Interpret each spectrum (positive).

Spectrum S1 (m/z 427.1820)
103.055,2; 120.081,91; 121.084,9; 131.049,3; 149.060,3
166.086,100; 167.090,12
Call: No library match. Candidate ion formulas, none certain: C18H27N4O8+ (score 0.23, explains 100%). Fragments with one fitting formula: 120.081 C8H10N+. Possible markers: 120.081 (phenylalanine immonium). Elutes at 33 s.

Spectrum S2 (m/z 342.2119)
87.045,6 C4H7O2+; 89.060,11 C4H9O2+; 103.039,12 C4H7O3+; 133.086,10 C6H13O3+; 140.047,7
144.104,7; 181.050,100 C9H9O4+; 182.053,10; 297.154,13 C12H25O8+ loss of C2H7N; 325.092,7
Call: Ion formula probably C14H32NO8+. Elutes at 100 s.

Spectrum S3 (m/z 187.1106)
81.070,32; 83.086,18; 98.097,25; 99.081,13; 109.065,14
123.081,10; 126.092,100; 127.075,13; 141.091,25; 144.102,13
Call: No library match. No confident formula. Precursor loses C6H6 to 109.065. Fragments with one fitting formula: 109.065 C7H9O+, 99.081 C6H11O+, 83.086 C6H11+, 81.070 C6H9+. Elutes at 52 s.

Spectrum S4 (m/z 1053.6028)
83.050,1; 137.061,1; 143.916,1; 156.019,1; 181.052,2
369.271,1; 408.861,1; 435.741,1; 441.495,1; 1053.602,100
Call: Ion formula probably C46H94NaO24+. This ion alone may not settle the call. Elutes at 180 s.

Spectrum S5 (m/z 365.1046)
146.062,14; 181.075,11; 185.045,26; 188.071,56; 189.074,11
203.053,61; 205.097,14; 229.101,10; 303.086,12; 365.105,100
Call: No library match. No confident formula. Precursor loses C6H10O5 to 203.053. Elutes at 63 s.

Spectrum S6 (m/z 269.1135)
110.072,60; 121.040,24 C6H5N2O+; 136.077,60 C8H10NO+; 165.055,53 C9H9O3+; 173.012,27
182.081,100 C9H12NO3+ loss of C3H5NO2; 223.108,34 C11H15N2O3+ loss of CH2O2; 228.008,36; 251.102,29 C12H15N2O4+ loss of H2O; 269.114,55 precursor
Call: Likely Ser-Tyr, NC(CO)C(=O)NC(Cc1ccc(O)cc1)C(=O)O or a close isomer (C12H16N2O5, [M+H]+). Likely class: Carboxylic acids and derivatives. Elutes at 32 s.
Ranked candidates for C12H16N2O5 [M+H]+: Ser-Tyr, NC(CO)C(=O)NC(Cc1ccc(O)cc1)C(=O)O: 0.40; other: 0.60

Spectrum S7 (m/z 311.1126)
99.045,35 C5H7O2+; 103.039,31 C4H7O3+; 197.081,43 C10H13O4+; 206.057,30 C11H10O4+•; 211.075,74 C14H11O2+
221.081,100 C12H13O4+ loss of C3H6O3; 225.094,36; 236.068,41 C12H12O5+•; 266.186,27; 311.115,28 precursor
Call: Ion formula probably C15H19O7+. Elutes at 114 s.
Ranked candidates for C15H22O9 [M+H-2H2O]+: aucubin, OCC1=CC(O)C2C=COC(OC3OC(CO)C(O)C(O)C3O)C12: 0.10; other: 0.90

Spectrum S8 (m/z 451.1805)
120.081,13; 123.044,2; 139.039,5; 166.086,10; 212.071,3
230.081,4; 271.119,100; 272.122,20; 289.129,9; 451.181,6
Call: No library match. No confident formula. Precursor loses C6H12O6 to 271.119. Fragments with one fitting formula: 120.081 C8H10N+. Elutes at 37 s.

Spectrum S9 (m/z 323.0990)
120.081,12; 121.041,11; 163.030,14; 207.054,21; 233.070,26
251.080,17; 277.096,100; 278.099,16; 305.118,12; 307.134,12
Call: Likely metal adduct ion. Elutes at 64 s.

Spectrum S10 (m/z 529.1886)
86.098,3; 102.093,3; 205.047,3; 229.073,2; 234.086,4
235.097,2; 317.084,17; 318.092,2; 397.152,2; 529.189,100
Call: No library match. No confident formula. Elutes at 115 s.

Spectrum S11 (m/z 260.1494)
95.086,48 C7H11+; 100.040,46 C4H6NO2+; 114.092,22 C6H12NO+; 118.050,20 C4H8NO3+; 123.081,57
141.091,20 C8H13O2+; 146.045,100 C5H8NO4+; 151.075,21 C9H11O2+; 159.102,23 C8H15O3+; 243.127,24
Call: Ion C12H22NO5+, likely [M+H]+ of C12H21NO5; structure open. Likely class: Carboxylic acids and derivatives. Elutes at 124 s.

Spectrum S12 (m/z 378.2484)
81.034,20 C5H5O+; 107.050,100 C7H7O+; 133.065,24 C9H9O+; 145.065,18 C10H9O+; 147.080,27 C10H11O+
173.060,38 C11H9O2+; 187.112,32 C13H15O+; 203.071,30 C12H11O3+; 349.180,28; 361.186,40
Call: Ion formula probably C18H36NO7+. This ion alone may not settle the call. Elutes at 197 s.

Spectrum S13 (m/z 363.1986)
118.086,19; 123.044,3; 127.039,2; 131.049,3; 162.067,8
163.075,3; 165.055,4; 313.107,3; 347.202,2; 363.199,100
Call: Ion formula C15H32NaO8+; adduct and structure open. This ion alone may not settle the call. Elutes at 132 s.

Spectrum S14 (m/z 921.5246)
81.035,1 C5H5O+; 384.235,3; 921.523,100 precursor
Call: Ion C40H82NaO21+, likely [M+Na]+ of C40H82O21; structure open. This ion alone may not settle the call. Elutes at 173 s.

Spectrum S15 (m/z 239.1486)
89.060,100 C4H9O2+; 95.050,18 C6H7O+; 99.044,24 C5H7O2+; 109.065,14 C7H9O+; 123.081,17
133.086,47 C6H13O3+; 135.081,14 C9H11O+; 167.070,15; 181.086,15; 223.095,16
Call: Ion formula probably C10H23O6+. Elutes at 93 s.
Ranked candidates for C10H22O6 [M+H]+: pentaethylene glycol, OCCOCCOCCOCCOCCO: 0.43; other: 0.57

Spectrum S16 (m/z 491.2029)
95.086,15 C7H11+; 123.044,23 C7H7O2+; 123.081,15; 140.107,100 C8H14NO+; 141.110,11
158.118,65 C8H16NO2+; 183.113,16 C9H15N2O2+; 201.123,44 C9H17N2O3+; 261.112,22 C15H17O4+; 279.123,46 C15H19O5+
Call: Ion C24H31N2O9+, likely [M+H]+ of C24H30N2O9; structure open. Elutes at 107 s.

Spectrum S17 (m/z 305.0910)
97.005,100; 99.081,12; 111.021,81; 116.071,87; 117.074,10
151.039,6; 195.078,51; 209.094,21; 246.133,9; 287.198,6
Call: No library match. No confident formula. Fragments with one fitting formula: 116.071 C5H10NO2+, 99.081 C6H11O+. Elutes at 76 s.

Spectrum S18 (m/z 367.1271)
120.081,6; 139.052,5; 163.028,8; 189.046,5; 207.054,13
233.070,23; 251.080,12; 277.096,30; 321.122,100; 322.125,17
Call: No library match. No confident formula. Precursor loses CH2O2 to 321.122. Fragments with one fitting formula: 120.081 C8H10N+. Elutes at 97 s.

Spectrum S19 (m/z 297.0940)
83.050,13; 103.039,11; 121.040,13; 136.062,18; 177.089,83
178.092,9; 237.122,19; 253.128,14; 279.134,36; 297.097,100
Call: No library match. No confident formula. Fragments with one fitting formula: 103.039 C4H7O3+, 83.050 C5H7O+. Elutes at 70 s.

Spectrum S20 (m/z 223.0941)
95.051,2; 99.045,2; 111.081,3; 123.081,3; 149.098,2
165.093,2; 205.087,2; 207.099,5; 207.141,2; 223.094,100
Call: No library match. No confident formula. Fragments with one fitting formula: 111.081 C7H11O+, 99.045 C5H7O2+. Elutes at 89 s.

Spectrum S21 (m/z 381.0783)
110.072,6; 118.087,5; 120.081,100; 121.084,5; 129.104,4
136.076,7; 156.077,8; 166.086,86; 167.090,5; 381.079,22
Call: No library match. Candidate ion formulas, none certain: C16H18ClN4O3S+ (score 0.10, explains 84%). Fragments with one fitting formula: 156.077 C6H10N3O2+, 136.076 C8H10NO+, 120.081 C8H10N+, 110.072 C5H8N3+. Possible markers: 120.081 (phenylalanine immonium). Elutes at 34 s.

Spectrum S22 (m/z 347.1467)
107.049,29 C7H7O+; 137.060,10 C8H9O2+; 149.096,11 C10H13O+; 211.075,100 C14H11O2+; 212.079,18
225.091,13 C15H13O2+; 251.106,11 C17H15O2+ loss of C2H8O4; 253.086,19 C16H13O3+ loss of C3H10O3; 275.107,13 C19H15O2+ loss of H8O4; 311.126,7
Call: Tentatively Oc1ccc2cc1-c1cc(ccc1O)CC(O)C(O)CC(O)C(O)C2 or a related isomer (C19H22O6, [M+H]+). Elutes at 133 s.
Ranked candidates for C19H22O6 [M+H]+: Oc1ccc2cc1-c1cc(ccc1O)CC(O)C(O)CC(O)C(O)C2: 0.35; Oc1ccc2cc1-c1cc(ccc1O)CC(O)C(O)C(O)CC(O)C2: 0.10; other: 0.55

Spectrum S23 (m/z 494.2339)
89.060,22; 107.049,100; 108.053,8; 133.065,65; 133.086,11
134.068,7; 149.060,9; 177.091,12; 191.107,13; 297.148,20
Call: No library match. No confident formula. Fragments with one fitting formula: 107.049 C7H7O+, 89.060 C4H9O2+. Possible markers: 89.060 (polyethylene glycol unit). Elutes at 176 s.

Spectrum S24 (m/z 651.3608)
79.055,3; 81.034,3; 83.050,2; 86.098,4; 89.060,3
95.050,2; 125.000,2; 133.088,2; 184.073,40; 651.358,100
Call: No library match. No confident formula. Fragments with one fitting formula: 95.050 C6H7O+, 89.060 C4H9O2+, 83.050 C5H7O+, 81.034 C5H5O+, 79.055 C6H7+. Elutes at 211 s.

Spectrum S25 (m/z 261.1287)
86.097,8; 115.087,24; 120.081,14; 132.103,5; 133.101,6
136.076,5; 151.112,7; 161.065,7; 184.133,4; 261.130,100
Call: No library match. No confident formula. Fragments with one fitting formula: 133.101 C10H13+, 132.103 C6H14NO2+, 115.087 C5H11N2O+, 86.097 C5H12N+. Possible markers: 86.097 (leucine or isoleucine immonium). Elutes at 91 s.

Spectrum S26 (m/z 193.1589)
105.070,50 C8H9+ loss of C5H12O; 107.086,48 C8H11+ loss of C5H10O; 109.101,52 C8H13+ loss of C5H8O; 119.086,56 C9H11+ loss of C4H10O; 133.065,44
133.101,56 C10H13+ loss of C3H8O; 135.117,100 C10H15+ loss of C3H6O; 161.060,61; 175.148,46 C13H19+ loss of H2O; 193.159,73 precursor
Call: Ion C13H21O+, likely [M+H]+ of C13H20O; structure open. Elutes at 166 s.
Ranked candidates for C13H20O [M+H]+: Ionone, CC(=O)C=CC1C(C)=CCCC1(C)C: 0.09; 1-(3-methyl-6-prop-1-en-2-ylcyclohex-2-en-1-yl)propan-2-one, C=C(C)C1CCC(C)=CC1CC(C)=O: 0.05; pseudoionone, CC(=O)C=CC=C(C)CCC=C(C)C: 0.04; other: 0.82

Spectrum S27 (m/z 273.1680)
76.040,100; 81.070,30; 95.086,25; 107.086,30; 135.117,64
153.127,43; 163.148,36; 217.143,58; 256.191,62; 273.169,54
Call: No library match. No confident formula. Fragments with one fitting formula: 163.148 C12H19+, 135.117 C10H15+, 107.086 C8H11+, 95.086 C7H11+, 81.070 C6H9+. Elutes at 203 s.

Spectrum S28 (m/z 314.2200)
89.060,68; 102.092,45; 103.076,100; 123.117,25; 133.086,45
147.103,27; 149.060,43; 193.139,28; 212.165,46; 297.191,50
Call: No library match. No confident formula. Fragments with one fitting formula: 123.117 C9H15+, 103.076 C5H11O2+, 102.092 C5H12NO+, 89.060 C4H9O2+. Possible markers: 89.060 (polyethylene glycol unit). Elutes at 123 s.

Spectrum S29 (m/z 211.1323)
93.070,39 C7H9+; 95.050,35 C6H7O+; 99.044,100 C5H7O2+; 107.086,21 C8H11+; 109.065,36 C7H9O+
133.101,23 C10H13+ loss of C2H6O3; 135.080,46 C9H11O+ loss of C3H8O2; 152.109,33; 153.091,54 C9H13O2+ loss of C3H6O; 169.122,26 C10H17O2+ loss of C2H2O
Call: Ion C12H19O3+, likely [M+H]+ of C12H18O3; structure open. Elutes at 121 s.

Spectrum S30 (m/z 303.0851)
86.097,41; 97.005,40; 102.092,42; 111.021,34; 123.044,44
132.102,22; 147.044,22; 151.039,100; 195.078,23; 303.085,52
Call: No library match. No confident formula. Fragments with one fitting formula: 102.092 C5H12NO+, 86.097 C5H12N+. Possible markers: 86.097 (leucine or isoleucine immonium). Elutes at 60 s.

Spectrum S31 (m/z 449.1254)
81.070,6 C6H9+; 97.005,11 CH6O3P+; 99.081,4 C6H11O+; 135.021,3; 177.067,100 C7H14O3P+
178.071,8; 195.078,2; 255.055,2; 273.065,7 C8H19O6P2+; 391.194,2
Call: Tentatively CCC1(COP(C)(=O)OCC2(CC)COP(C)(=O)OC2)COP(C)(=O)OC1 (C15H31O9P3, [M+H]+). Likely class: Organic phosphonic acids and derivatives. Elutes at 144 s.
Ranked candidates for C15H31O9P3 [M+H]+: CCC1(COP(C)(=O)OCC2(CC)COP(C)(=O)OC2)COP(C)(=O)OC1: 0.68; other: 0.32

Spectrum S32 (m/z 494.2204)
101.061,25; 111.044,45 C6H7O2+; 125.096,13; 129.055,31 C6H9O3+; 184.073,17 C9H12O4+•
185.081,100 C9H13O4+; 203.091,66 C9H15O5+; 313.128,19 C15H21O7+; 331.138,96 C15H23O8+; 332.142,20
Call: Tentatively O=C(O)CCCCC(=O)OCC(COC(=O)CCCCC(=O)O)OC(=O)CCCCC(=O)O (C21H32O12, [M+NH4]+). Elutes at 200 s.
Ranked candidates for C21H32O12 [M+NH4]+: O=C(O)CCCCC(=O)OCC(COC(=O)CCCCC(=O)O)OC(=O)CCCCC(=O)O: 0.66; other: 0.34

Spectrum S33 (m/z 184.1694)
100.076,8 C5H10NO+ loss of C6H12; 107.086,11 C8H11+ loss of C3H11NO; 121.101,5 C9H13+ loss of C2H9NO; 127.112,14 C8H15O+ loss of C3H7N; 149.096,8
153.055,10; 156.138,22 C9H18NO+ loss of C2H4; 157.142,12; 167.107,9; 184.170,100 precursor
Call: Ion formula probably C11H22NO+. May be an in-source fragment. Elutes at 175 s.

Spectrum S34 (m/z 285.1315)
81.070,26 C6H9+; 95.086,26 C7H11+; 97.065,24 C6H9O+; 99.044,36 C5H7O2+; 107.086,18 C8H11+
109.065,22 C7H9O+; 114.092,28; 123.081,20; 251.128,24; 285.131,100 precursor
Call: Ion C12H22NaO6+, likely [M+Na]+ of C12H22O6; structure open. This ion alone may not settle the call. Elutes at 157 s.

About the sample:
Organism listed for the study: Homo sapiens
Instrument: Q Exactive
Preparation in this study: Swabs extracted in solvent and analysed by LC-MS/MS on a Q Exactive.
Run details: material: car surface swab; area: driver
Data set: MS Group 3 through 3
Tags: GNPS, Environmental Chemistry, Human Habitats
